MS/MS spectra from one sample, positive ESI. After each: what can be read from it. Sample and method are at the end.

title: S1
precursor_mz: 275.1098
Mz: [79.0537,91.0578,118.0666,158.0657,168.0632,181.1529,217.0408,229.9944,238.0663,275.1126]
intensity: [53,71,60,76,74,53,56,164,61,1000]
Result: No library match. No confident formula. By mass alone: 79.0537 C6H7+. tR 0.6 min.

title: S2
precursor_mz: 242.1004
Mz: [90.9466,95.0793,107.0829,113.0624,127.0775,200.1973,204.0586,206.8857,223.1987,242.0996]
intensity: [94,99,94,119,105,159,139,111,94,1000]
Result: Composition C9H17NNaO5+; not identified further. This ion alone may not settle the call. tR 0.8 min.

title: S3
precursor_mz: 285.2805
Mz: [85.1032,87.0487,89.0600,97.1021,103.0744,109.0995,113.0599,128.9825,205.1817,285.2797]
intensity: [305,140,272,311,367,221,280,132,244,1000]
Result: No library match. No confident formula. By mass alone: 89.0600 C4H9O2+. tR 1.9 min.

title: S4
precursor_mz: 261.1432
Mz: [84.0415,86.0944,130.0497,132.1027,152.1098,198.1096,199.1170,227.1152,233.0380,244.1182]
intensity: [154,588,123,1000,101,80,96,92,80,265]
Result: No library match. No confident formula. By mass alone: 130.0497 C5H8NO3+. tR 1.9 min.

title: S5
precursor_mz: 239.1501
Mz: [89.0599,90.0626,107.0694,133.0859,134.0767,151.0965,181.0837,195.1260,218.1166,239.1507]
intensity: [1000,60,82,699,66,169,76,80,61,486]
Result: C10H23O6+; most likely C10H22O6 as [M+H]+. No structure assigned. A better scan would help confirm this. Estimated probability 0.90. tR 2.2 min.
Possible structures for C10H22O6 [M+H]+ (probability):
  pentaethylene glycol, OCCOCCOCCOCCOCCO (0.47)
  none of these (0.53)
Peak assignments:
  239.1507 C10H23O6+ precursor
  151.0965 C6H15O4+ (loss of C4H8O2)
  133.0859 C6H13O3+
  107.0694 C4H11O3+
  89.0599 C4H9O2+

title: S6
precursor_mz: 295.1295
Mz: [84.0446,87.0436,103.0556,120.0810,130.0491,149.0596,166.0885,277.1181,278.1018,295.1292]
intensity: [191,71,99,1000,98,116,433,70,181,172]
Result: [M+H]+ of C14H18N2O5; best candidate, uncertain: Glutamylphenylalanine, NC(CCC(=O)NC(Cc1ccccc1)C(=O)O)C(=O)O. Class: Carboxylic acids and derivatives. Estimated probability 0.58. tR 2.3 min.
Possible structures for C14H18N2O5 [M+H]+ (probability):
  Glutamylphenylalanine, NC(CCC(=O)NC(Cc1ccccc1)C(=O)O)C(=O)O (0.58)
  none of these (0.42)
Peak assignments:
  295.1292 C14H19N2O5+ precursor
  278.1018 C14H16NO5+ (loss of NH3)
  277.1181 C14H17N2O4+ (loss of H2O)
  149.0596 C9H9O2+
  130.0491 C5H8NO3+
  120.0810 C8H10N+
  87.0436 C4H7O2+
  84.0446 C4H6NO+

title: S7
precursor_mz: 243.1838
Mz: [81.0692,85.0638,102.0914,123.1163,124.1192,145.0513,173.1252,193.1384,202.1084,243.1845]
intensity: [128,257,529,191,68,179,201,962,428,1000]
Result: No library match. No confident formula. By mass alone: 123.1163 C9H15+. tR 2.3 min.

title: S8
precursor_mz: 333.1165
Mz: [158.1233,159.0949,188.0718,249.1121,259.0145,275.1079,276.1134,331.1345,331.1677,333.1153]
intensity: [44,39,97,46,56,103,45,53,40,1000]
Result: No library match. No confident formula. tR 2.4 min.

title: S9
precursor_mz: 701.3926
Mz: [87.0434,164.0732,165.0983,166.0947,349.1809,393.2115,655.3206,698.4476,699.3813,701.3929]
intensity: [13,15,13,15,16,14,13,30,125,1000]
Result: Ion formula probably C30H62NaO16+. This ion alone may not settle the call. tR 2.8 min.

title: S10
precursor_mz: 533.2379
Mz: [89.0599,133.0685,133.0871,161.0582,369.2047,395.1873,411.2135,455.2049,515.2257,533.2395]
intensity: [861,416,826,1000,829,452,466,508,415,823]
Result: Ion formula probably C28H37O10+. tR 2.9 min.

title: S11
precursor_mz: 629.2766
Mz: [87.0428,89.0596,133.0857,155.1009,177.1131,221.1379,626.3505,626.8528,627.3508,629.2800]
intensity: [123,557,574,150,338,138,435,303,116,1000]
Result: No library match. No confident formula. By mass alone: 133.0857 C6H13O3+, 89.0596 C4H9O2+. tR 2.9 min.

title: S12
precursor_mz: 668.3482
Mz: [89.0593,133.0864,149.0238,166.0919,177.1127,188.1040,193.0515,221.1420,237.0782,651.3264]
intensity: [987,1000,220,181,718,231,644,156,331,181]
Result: Ion formula probably C30H54NO15+. A better scan would help confirm this. Estimated probability 0.86. tR 3.0 min.
Peak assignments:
  237.0782 C15H11NO2+•
  221.1420 C13H19NO2+•
  193.0515 C13H7NO+•
  177.1127 C8H17O4+
  149.0238 C8H5O3+
  133.0864 C6H13O3+
  89.0593 C4H9O2+

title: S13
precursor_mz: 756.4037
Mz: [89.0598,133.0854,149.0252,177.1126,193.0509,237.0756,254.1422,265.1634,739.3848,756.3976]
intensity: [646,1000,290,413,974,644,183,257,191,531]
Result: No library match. No confident formula. By mass alone: 89.0598 C4H9O2+. tR 3.0 min.

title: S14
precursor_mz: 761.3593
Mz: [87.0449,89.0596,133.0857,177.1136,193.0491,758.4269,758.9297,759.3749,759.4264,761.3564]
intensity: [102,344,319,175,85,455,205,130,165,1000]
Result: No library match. No confident formula. By mass alone: 133.0857 C6H13O3+, 89.0596 C4H9O2+. tR 3.0 min.

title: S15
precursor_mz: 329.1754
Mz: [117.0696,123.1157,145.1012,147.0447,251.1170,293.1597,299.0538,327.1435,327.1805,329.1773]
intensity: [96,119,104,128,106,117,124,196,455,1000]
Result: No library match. No confident formula. By mass alone: 145.1012 C11H13+, 117.0696 C9H9+. tR 3.1 min.

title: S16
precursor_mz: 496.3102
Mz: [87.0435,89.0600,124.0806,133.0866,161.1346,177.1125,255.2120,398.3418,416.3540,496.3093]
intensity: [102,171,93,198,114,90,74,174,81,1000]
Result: Ion formula probably C27H46NO5S+. Estimated probability 0.83. tR 3.1 min.
Possible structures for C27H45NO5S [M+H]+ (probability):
  CC(C)CCCC(C)C1CCC2C3CC(=NO)C4=CC(OS(=O)(=O)O)CCC4(C)C3CCC12C (0.14)
  none of these (0.86)
Peak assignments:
  496.3093 C27H46NO5S+ precursor
  398.3418 C27H44NO+ (loss of H2O4S)
  87.0435 C4H7O2+

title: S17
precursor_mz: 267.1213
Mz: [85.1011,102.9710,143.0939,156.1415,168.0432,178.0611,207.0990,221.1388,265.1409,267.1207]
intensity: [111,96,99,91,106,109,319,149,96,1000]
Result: Ion formula probably C12H20NaO5+. A better scan would help confirm this. tR 3.1 min.

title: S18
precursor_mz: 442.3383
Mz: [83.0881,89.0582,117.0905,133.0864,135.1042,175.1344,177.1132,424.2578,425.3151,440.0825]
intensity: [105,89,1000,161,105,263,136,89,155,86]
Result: Ion formula probably C21H48NO8+. This ion alone may not settle the call. Estimated probability 0.71. tR 3.2 min.
Peak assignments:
  133.0864 C6H13O3+
  117.0905 C6H13O2+

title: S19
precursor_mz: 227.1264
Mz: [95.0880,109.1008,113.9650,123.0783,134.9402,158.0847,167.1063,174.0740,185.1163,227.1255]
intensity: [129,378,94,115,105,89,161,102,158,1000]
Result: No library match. No confident formula. Mass differences fit C2H2O to 185.1163. By mass alone: 109.1008 C8H13+. tR 3.3 min.

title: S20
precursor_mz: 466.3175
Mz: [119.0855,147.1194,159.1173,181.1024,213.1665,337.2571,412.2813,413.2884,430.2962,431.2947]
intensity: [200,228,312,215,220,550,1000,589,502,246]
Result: C26H44NO6+; most likely C26H43NO6 as [M+H]+. No structure assigned. Class: Steroids and steroid derivatives. Estimated probability 0.74. tR 3.3 min.
Possible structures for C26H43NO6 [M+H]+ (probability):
  glycohyocholic acid, CC(CCC(=O)NCC(=O)O)C1CCC2C3C(O)C(O)C4CC(O)CCC4(C)C3CCC12C (0.14)
  CC(CCC(=O)NCC(=O)O)C1CCC2C3(O)CCC4CC(O)CCC4(C)C3CC(O)C12C (0.06)
  glycocholic acid, CC(CCC(=O)NCC(=O)O)C1CCC2C3C(O)CC4CC(O)CCC4(C)C3CC(O)C12C (0.04)
  none of these (0.76)
Peak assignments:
  430.2962 C26H40NO4+ (loss of 2 H2O)
  413.2884 C23H41O6+ (loss of C3H3N)
  412.2813 C23H40O6+•
  159.1173 C12H15+
  119.0855 C9H11+

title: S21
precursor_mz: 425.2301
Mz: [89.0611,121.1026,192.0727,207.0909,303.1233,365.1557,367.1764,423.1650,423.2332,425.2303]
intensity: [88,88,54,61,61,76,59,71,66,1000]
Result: Ion formula probably C24H34NaO5+. tR 3.3 min.

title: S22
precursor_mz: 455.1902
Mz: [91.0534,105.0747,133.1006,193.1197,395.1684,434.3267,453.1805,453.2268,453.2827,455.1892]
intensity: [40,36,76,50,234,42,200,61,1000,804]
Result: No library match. No confident formula. Mass differences fit C2H4O2 to 395.1684. By mass alone: 133.1006 C10H13+. tR 3.3 min.

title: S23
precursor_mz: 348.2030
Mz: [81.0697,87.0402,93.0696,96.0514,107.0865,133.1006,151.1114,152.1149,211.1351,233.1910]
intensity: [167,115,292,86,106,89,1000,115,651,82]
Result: Ion formula probably C16H30NO7+. Estimated probability 0.68. tR 3.3 min.
Possible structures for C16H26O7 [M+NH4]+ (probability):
  Picrocrocin, CC1=C(C=O)C(C)(C)CC(OC2OC(CO)C(O)C(O)C2O)C1 (0.11)
  none of these (0.89)
Peak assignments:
  211.1351 C15H17N+•
  151.1114 C10H15O+
  133.1006 C10H13+
  107.0865 C8H11+
  93.0696 C7H9+
  81.0697 C6H9+

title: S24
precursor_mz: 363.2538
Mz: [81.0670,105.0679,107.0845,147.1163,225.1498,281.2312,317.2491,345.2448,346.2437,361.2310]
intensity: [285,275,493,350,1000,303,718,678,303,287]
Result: Composition C22H35O4+; not identified further. Some main peaks are unassigned, so the spectrum may be mixed. tR 3.4 min.

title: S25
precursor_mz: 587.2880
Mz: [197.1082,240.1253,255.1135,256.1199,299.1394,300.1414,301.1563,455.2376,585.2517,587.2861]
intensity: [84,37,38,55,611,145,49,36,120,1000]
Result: C33H39N4O6+; most likely C33H38N4O6 as [M+H]+. No structure assigned. Class: Tetrapyrroles and derivatives. Estimated probability 0.75. tR 3.6 min.
Possible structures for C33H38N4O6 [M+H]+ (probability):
  CC=C1C(=Cc2[nH]c(C=c3[nH]c(=CC4=NC(=O)C(CC)=C4C)c(C)c3CCC(=O)O)c(CCC(=O)O)c2C)N=C(O)C1C (0.14)
  C=Cc1c(CC2=NC(=O)C(CCC(=O)O)=C2C)[nH]c(Cc2[nH]c(CC3=NC(=O)C(CCC(=O)O)=C3C)c(C)c2CC)c1C (0.05)
  none of these (0.81)
Peak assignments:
  587.2861 C33H39N4O6+ precursor
  299.1394 C17H19N2O3+
  255.1135 C15H15N2O2+
  197.1082 C13H13N2+

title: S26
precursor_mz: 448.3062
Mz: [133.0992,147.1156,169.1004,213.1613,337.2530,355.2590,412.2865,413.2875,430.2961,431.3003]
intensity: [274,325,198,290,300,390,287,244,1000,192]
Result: Composition C26H42NO5+; not identified further. tR 3.8 min.

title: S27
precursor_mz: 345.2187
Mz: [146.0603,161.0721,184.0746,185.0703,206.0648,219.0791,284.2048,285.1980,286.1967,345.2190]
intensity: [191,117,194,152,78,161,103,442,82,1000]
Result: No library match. No confident formula. Mass differences fit C2H4O2 to 285.1980. tR 3.8 min.

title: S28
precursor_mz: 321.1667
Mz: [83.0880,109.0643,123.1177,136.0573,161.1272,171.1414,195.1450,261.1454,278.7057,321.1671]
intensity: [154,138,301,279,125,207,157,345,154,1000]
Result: Ion formula probably C16H26NaO5+. A better scan would help confirm this. tR 3.8 min.

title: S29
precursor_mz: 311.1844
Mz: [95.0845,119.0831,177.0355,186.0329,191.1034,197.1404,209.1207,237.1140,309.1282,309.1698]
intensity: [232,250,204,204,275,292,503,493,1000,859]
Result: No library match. No confident formula. tR 3.8 min.

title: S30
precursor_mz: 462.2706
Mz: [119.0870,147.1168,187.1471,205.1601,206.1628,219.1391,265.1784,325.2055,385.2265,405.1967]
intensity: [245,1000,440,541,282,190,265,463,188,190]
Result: Ion formula probably C22H40NO9+. tR 3.9 min.

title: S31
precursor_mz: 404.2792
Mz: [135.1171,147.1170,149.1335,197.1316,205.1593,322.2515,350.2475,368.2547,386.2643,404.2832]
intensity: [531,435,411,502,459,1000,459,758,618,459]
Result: Ion formula probably C24H38NO4+. tR 3.9 min.

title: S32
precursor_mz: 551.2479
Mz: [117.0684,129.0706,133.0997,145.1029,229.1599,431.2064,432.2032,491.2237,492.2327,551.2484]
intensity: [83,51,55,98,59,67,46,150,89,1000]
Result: Ion formula probably C26H40NaO11+. Estimated probability 0.62. tR 3.9 min.
Peak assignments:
  551.2484 C26H40NaO11+ precursor
  492.2327 C24H37NaO9+•
  491.2237 C24H36NaO9+ (loss of C2H4O2)
  431.2064 C24H31O7+
  129.0706 C10H9+

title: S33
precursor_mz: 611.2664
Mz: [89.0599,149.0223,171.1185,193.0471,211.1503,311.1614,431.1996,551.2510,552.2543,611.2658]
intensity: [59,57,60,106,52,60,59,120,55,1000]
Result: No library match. No confident formula. By mass alone: 89.0599 C4H9O2+. tR 4.0 min.

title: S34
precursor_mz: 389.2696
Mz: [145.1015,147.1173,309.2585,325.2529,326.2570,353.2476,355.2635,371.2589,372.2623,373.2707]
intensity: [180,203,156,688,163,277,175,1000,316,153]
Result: Tentatively 3,12-Diketocholanic acid, CC(CCC(=O)O)C1CCC2C3CCC4CC(=O)CCC4(C)C3CC(=O)C12C or a related isomer (C24H36O4, [M+H]+). Estimated probability 0.51. tR 4.0 min.
Possible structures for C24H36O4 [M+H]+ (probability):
  3,12-Diketocholanic acid, CC(CCC(=O)O)C1CCC2C3CCC4CC(=O)CCC4(C)C3CC(=O)C12C (0.32)
  7,12-Dioxo-5beta-cholan-24-oic acid, CC(CCC(=O)O)C1CCC2C3C(=O)CC4CCCCC4(C)C3CC(=O)C12C (0.05)
  none of these (0.63)
Peak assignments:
  371.2589 C24H35O3+ (loss of H2O)
  353.2476 C24H33O2+ (loss of 2 H2O)
  325.2529 C23H33O+ (loss of CH2O2 + H2O)
  309.2585 C23H33+ (loss of CH4O4)
  147.1173 C11H15+
  145.1015 C11H13+

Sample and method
Species: Homo sapiens
MS platform: maXis
Preparation in this study: Swab heads extracted with 90% ethanol, sonicated, dried and resuspended; RP-HPLC (Kinetex C18) with Bruker Impact HD qTOF, positive ESI, data-dependent MS/MS, 13 min gradient.
Material: feces (swab extract)
Method: RP C18 LC-MS/MS positive, maXis qTOF
Extract: 90% ethanol
Project: AMG 500 antibiotics 09222016
